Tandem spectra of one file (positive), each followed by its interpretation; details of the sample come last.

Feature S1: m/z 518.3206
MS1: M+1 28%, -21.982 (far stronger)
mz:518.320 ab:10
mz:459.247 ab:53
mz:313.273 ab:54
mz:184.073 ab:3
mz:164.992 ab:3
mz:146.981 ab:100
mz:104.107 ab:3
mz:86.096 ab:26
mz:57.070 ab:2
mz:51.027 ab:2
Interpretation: Probably LPC 16:0, C24H50NO7P, as [M+Na]+. Retention time: 5.9 min. Collision energy 27.5.
Peak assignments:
86.096 C5H12N+
146.981 C2H5NaO4P+
313.273 C19H37O3+
459.247 C21H41NaO7P+ (loss of C3H9N)
518.320 precursor

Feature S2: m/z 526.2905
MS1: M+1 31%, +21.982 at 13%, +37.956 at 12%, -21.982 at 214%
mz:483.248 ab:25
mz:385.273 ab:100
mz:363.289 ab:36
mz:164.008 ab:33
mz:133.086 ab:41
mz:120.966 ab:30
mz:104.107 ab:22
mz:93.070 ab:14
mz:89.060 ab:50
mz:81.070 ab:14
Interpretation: Tentative composition C27H45NO7P+. Retention time: 5.9 min. Collision energy 27.5.
Peak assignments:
81.070 C6H9+
93.070 C7H9+
104.107 C5H14NO+
363.289 C23H39O3+
385.273 C25H37O3+
483.248 C25H40O7P+ (loss of C2H5N)

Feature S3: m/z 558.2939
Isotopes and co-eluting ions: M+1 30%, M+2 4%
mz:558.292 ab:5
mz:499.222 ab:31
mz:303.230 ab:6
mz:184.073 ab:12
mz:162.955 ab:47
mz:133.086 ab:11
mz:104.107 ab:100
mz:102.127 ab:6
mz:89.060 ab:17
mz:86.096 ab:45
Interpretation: Probably LPC 18:2, C26H50NO7P, as [M+K]+. Retention time: 5.9 min. Collision energy 27.5.
Peak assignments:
86.096 C5H12N+
102.127 C6H16N+
104.107 C5H14NO+
162.955 C2H5KO4P+
303.230 C20H31O2+
499.222 C23H41KO7P+ (loss of C3H9N)
558.292 precursor

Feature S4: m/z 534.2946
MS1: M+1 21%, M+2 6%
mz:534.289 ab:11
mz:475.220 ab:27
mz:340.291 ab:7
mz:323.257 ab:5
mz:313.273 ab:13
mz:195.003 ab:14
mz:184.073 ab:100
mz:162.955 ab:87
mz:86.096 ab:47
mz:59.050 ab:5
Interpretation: A weak lead: LPC 16:0, C24H50NO7P, [M+K]+. Retention time: 5.9 min. Collision energy 27.5.
Peak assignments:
59.050 C3H7O+
86.096 C5H12N+
162.955 C2H5KO4P+
313.273 C19H37O3+
323.257 C20H35O3+
475.220 C21H41KO7P+ (loss of C3H9N)
534.289 precursor

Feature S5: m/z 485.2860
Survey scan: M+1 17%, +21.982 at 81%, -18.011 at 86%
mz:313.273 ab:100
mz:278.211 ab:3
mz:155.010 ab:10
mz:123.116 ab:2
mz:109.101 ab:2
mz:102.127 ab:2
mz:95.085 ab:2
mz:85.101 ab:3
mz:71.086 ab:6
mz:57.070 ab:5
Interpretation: A weak lead: LPG 16:0, C22H45O9P, [M+H]+. Retention time: 6.0 min. Collision energy 27.5.
Peak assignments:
57.070 C4H9+
71.086 C5H11+
155.010 C3H8O5P+
313.273 C19H37O3+

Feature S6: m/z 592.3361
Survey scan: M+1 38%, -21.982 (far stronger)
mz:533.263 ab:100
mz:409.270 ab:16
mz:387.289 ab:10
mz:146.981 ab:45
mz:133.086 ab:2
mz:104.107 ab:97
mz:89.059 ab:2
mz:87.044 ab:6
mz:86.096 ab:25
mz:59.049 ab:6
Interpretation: A weak lead: LPC 22:5, C30H52NO7P, [M+Na]+. Retention time: 5.9 min. Collision energy 27.5.
Peak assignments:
59.049 C3H7O+
86.096 C5H12N+
87.044 C4H7O2+
104.107 C5H14NO+
146.981 C2H5NaO4P+
387.289 C25H39O3+
533.263 C27H43NaO7P+ (loss of C3H9N)

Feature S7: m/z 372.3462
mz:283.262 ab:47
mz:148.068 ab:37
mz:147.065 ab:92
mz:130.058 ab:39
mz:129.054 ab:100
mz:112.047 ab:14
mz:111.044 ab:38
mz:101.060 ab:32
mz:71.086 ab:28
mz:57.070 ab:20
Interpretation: Tentative composition C22H46NO3+. The call may need more than this one scan. The spectrum may be mixed. Retention time: 5.9 min. Collision energy 27.5.
Peak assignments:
57.070 C4H9+
71.086 C5H11+
101.060 C5H9O2+
111.044 C6H7O2+
129.054 C6H9O3+
283.262 C18H35O2+ (loss of C4H11NO)

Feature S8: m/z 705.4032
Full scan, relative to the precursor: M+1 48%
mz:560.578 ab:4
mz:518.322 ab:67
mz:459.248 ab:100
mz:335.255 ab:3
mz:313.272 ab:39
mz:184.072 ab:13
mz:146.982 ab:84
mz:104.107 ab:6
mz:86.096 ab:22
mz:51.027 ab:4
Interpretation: Low-mass fragments fit 104.107 C5H14NO+, 86.096 C5H12N+. Retention time: 6.0 min. Collision energy 27.5.

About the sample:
Mass spectrometer: Thermo Q Exactive Orbitrap
Run type: pooled QC
Method: positive mode
Sample: sample source: Heart; treatment: Control Diet; chromatography: Reversed phase; Imtakt Cadenza CD-C18 (150 x 2.1mm, 3um)
Project: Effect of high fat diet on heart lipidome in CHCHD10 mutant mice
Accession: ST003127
